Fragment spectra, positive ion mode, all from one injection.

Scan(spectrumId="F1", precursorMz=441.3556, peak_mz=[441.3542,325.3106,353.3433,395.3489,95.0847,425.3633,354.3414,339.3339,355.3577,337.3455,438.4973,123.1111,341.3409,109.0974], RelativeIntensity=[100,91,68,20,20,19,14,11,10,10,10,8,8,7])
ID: Mass differences fit CH2O2 to 395.3489. Tentative composition C26H49O5+. This scan alone may not settle the call. (p = 0.71). RT 476 s.
Candidates for C26H48O5 [M+H]+, with the chance of each: 2-[2-(2-methylprop-2-enoyloxy)ethoxy]ethyl octadecanoate, C=C(C)C(=O)OCCOCCOC(=O)CCCCCCCCCCCCCCCCC: 0.13; other: 0.87

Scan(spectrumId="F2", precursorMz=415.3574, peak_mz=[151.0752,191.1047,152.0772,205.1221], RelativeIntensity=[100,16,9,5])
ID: Tentative composition C28H47O2+. This scan alone may not settle the call. (p = 0.83). RT 469 s.

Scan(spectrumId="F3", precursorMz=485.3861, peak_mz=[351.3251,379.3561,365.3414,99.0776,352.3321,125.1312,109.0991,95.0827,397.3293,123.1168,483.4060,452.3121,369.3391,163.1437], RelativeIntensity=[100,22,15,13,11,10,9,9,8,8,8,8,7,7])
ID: Tentative composition C28H53O6+. This scan alone may not settle the call. (p = 0.50). RT 466 s.

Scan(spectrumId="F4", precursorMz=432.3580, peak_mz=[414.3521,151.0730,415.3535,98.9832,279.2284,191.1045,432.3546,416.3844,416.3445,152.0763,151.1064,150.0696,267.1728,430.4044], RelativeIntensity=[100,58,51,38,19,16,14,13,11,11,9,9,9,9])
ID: Tentative composition C26H46N3O2+. This scan alone may not settle the call. RT 467 s.

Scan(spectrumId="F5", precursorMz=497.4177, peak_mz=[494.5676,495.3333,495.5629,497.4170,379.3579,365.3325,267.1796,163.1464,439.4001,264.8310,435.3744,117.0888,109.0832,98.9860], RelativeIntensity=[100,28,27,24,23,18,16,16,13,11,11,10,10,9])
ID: No confident formula. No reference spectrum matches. RT 481 s.

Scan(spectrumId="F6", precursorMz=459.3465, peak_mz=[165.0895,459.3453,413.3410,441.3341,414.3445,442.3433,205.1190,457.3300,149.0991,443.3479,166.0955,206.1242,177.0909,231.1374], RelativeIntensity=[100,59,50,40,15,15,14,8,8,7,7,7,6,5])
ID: Mass differences fit H2O to 441.3341, CH2O2 to 413.3410. The ion is C29H47O4+. This scan alone may not settle the call. RT 465 s.

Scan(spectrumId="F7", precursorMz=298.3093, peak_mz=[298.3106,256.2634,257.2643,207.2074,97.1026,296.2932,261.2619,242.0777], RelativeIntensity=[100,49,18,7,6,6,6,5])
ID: Likely formula C19H39NO ([M+H]+, ion C19H40NO+). This scan alone may not settle the call. (p = 0.83). RT 476 s.
Candidates for C19H39NO [M+H]+, with the chance of each: Hexadecanoic acid propylamide, CCCCCCCCCCCCCCCC(=O)NCCC: 0.24; Palmitoylisopropylamide, CCCCCCCCCCCCCCCC(=O)NC(C)C: 0.05; other: 0.71

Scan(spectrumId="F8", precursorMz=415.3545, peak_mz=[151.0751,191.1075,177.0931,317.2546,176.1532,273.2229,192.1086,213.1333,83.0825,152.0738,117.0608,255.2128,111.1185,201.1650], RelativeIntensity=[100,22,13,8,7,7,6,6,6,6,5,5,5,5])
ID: Tentative composition C28H47O2+. This scan alone may not settle the call. (p = 0.82). RT 470 s.

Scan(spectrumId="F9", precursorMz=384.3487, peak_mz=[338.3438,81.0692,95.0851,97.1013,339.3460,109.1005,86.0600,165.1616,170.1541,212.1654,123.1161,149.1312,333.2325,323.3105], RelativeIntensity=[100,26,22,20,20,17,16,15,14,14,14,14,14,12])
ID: Mass differences fit CH2O2 to 338.3438. Tentative composition C23H46NO3+. (p = 0.84). RT 462 s.

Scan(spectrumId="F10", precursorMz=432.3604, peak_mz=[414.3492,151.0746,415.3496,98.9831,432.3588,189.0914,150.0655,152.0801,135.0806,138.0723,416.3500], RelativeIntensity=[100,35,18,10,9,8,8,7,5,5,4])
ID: Mass differences fit H2O to 414.3492. Tentative composition C26H46N3O2+. This scan alone may not settle the call. (p = 0.70). RT 468 s.

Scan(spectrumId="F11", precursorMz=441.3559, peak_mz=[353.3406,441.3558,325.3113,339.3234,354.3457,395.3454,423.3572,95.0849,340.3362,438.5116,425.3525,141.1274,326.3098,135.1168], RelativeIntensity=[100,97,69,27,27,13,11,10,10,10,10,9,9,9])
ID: Tentative composition C26H49O5+. This scan alone may not settle the call. (p = 0.77). RT 477 s.
Candidates for C26H48O5 [M+H]+, with the chance of each: 2-[2-(2-methylprop-2-enoyloxy)ethoxy]ethyl octadecanoate, C=C(C)C(=O)OCCOCCOC(=O)CCCCCCCCCCCCCCCCC: 0.13; other: 0.87

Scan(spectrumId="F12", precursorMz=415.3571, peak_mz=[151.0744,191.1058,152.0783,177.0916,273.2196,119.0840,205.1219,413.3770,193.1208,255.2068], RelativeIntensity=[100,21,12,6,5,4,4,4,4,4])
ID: Tentative composition C28H47O2+. This scan alone may not settle the call. (p = 0.83). RT 469 s.

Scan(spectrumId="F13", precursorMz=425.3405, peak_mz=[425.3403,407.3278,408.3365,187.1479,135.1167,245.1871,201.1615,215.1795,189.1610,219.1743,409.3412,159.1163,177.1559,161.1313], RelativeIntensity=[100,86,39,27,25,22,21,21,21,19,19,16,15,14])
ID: Mass differences fit H2O to 407.3278. The ion is C29H45O2+. This scan alone may not settle the call. (p = 0.92). RT 459 s.

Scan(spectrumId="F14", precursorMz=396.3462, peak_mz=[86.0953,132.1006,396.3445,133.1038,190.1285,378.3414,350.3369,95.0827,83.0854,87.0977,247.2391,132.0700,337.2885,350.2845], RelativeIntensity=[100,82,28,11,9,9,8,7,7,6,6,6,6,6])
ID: Probably FA 18:1 amide of leucine, C24H45NO3, as [M+H]+. This scan alone may not settle the call. (p = 0.73). RT 457 s.

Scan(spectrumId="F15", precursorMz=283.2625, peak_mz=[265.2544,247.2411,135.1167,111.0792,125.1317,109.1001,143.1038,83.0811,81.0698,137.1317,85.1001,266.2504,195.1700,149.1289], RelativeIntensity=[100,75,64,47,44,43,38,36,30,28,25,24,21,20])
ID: Mass differences fit 2 H2O to 247.2411. The ion is C18H35O2+. RT 460 s.

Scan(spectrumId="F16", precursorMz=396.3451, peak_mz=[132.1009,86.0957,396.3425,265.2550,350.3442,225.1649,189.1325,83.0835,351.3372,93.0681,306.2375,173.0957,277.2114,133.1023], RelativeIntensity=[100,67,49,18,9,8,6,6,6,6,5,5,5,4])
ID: A weak lead: FA 18:1 amide of leucine, C24H45NO3, [M+H]+. This scan alone may not settle the call. (p = 0.70). RT 460 s.

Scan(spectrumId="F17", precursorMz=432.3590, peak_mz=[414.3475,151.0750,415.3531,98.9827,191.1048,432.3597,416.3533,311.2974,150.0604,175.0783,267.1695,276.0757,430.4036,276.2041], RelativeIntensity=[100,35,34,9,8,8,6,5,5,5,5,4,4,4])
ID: Mass differences fit H2O to 414.3475. Tentative composition C26H46N3O2+. (p = 0.63). RT 469 s.

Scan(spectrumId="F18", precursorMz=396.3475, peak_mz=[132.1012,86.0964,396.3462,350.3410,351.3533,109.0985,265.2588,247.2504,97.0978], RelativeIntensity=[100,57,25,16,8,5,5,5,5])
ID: Mass differences fit CH2O2 to 350.3410. Likely formula C24H45NO3 ([M+H]+, ion C24H46NO3+). (p = 0.95). RT 459 s.

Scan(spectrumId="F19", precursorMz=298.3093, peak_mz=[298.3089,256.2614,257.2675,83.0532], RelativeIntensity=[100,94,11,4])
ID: Mass differences fit C3H6 to 256.2614. Likely formula C19H39NO ([M+H]+, ion C19H40NO+). This scan alone may not settle the call. (p = 0.83). RT 474 s.
Candidates for C19H39NO [M+H]+, with the chance of each: Hexadecanoic acid propylamide, CCCCCCCCCCCCCCCC(=O)NCCC: 0.24; Palmitoylisopropylamide, CCCCCCCCCCCCCCCC(=O)NC(C)C: 0.05; other: 0.71

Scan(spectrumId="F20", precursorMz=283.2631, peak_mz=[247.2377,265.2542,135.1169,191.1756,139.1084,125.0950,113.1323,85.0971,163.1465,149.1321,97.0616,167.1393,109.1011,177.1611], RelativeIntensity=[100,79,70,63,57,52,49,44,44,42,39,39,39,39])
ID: Fragment formulas: 135.1169 C10H15+, 125.0950 C8H13O+. The ion is C18H35O2+. Much of the strong signal is not assigned to this ion. RT 465 s.

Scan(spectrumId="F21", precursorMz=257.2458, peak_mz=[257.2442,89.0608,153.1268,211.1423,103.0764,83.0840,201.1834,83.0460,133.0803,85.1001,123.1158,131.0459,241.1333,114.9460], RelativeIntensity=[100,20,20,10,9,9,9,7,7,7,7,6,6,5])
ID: Mass differences fit C4H8 to 201.1834. By mass alone: 85.1001 C6H13+. No confident formula. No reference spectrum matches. RT 456 s.

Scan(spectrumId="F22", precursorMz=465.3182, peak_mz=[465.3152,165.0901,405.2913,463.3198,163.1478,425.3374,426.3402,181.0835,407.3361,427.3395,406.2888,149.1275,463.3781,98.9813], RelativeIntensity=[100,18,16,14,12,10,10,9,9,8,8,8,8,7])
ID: By mass alone: 163.1478 C12H19+, 149.1275 C6H17N2O2+. No confident formula. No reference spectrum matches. RT 464 s.

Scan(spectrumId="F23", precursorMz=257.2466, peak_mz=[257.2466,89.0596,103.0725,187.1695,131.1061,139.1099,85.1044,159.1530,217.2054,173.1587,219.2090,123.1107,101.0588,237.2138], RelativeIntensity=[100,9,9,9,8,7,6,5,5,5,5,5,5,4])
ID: Likely formula C16H32O2 ([M+H]+, ion C16H33O2+). RT 455 s.

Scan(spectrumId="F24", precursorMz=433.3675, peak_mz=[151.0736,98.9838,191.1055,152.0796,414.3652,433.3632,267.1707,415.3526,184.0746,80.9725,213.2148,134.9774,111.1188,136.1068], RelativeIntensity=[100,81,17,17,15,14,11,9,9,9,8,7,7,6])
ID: Tentative composition C28H49O3+. This scan alone may not settle the call. Much of the strong signal is not assigned to this ion. RT 474 s.

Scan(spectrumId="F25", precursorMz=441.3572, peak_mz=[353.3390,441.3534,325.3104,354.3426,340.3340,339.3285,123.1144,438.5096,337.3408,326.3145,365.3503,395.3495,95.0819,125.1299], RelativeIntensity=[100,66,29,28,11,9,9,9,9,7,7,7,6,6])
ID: Tentative composition C26H49O5+. This scan alone may not settle the call. (p = 0.79). RT 478 s.
Candidates for C26H48O5 [M+H]+, with the chance of each: 2-[2-(2-methylprop-2-enoyloxy)ethoxy]ethyl octadecanoate, C=C(C)C(=O)OCCOCCOC(=O)CCCCCCCCCCCCCCCCC: 0.13; other: 0.87

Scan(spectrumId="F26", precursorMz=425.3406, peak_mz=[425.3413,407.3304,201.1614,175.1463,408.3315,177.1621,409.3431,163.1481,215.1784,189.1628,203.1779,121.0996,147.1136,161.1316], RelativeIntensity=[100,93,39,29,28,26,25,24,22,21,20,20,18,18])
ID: Mass differences fit H2O to 407.3304. Main product ions: 407.3304 C29H43O+, 215.1784 C16H23+, 203.1779 C15H23+, 189.1628 C14H21+, 163.1481 C12H19+, 161.1316 C12H17+. The ion is C29H45O2+. RT 461 s.

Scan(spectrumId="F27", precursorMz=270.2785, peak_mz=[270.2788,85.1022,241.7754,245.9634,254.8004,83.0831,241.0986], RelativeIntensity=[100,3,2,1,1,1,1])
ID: Tentative composition C17H36NO+. RT 457 s.

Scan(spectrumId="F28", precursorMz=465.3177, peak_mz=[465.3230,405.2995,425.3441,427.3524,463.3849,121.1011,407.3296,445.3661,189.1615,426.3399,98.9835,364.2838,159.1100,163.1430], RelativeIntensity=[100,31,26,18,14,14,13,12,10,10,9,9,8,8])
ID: By mass alone: 163.1430 C7H19N2O2+, 121.1011 C9H13+. No confident formula. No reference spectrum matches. RT 463 s.

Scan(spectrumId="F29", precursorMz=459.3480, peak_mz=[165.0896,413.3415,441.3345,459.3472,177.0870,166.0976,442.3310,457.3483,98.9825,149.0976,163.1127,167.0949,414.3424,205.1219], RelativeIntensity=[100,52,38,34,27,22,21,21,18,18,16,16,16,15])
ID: Mass differences fit CH2O2 to 413.3415. The ion is C29H47O4+. RT 464 s.

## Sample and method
Organism: Homo sapiens
Mass spectrometer: maXis
Study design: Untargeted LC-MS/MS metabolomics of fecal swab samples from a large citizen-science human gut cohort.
Material: feces
Extract: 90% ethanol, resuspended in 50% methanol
Dataset: AmericanGut3K dataset
Tags: Fecal
Repository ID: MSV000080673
